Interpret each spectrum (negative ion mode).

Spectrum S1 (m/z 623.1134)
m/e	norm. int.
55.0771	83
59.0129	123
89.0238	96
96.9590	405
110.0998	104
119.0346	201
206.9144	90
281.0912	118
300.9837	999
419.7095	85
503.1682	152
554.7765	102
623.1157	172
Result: No annotation. The spectrum may be mixed. It comes off at 102 s. Collision energy 40.

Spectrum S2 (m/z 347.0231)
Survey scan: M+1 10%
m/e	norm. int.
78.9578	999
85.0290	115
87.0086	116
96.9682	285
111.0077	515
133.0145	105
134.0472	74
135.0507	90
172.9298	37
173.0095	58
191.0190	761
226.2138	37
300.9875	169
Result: Reads as magnesium adduct ion (MgC8H16O11Cl-). It comes off at 103 s. Collision energy 40.

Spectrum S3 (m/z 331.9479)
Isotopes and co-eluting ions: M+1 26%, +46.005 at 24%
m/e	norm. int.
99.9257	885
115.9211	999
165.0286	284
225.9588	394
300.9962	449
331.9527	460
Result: Reads as inorganic or metal-containing ion. It comes off at 105 s. Collision energy 40.

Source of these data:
Species: Triticum aestivum
Acquired on: Thermo Q Exactive HF-X Orbitrap
Preparation in this study: Grains (100 mg) ground in liquid nitrogen, extracted with 80% methanol, diluted to 53% methanol. Hypersil Gold C18 column, 12-min gradient, Q Exactive HF-X, positive and negative polarity.
Strain: Zhengmai 7698
Extract: 80% methanol
Material: grain
Method: negative polarity, C18
Sample metadata: cultivar: ZM7698
Title: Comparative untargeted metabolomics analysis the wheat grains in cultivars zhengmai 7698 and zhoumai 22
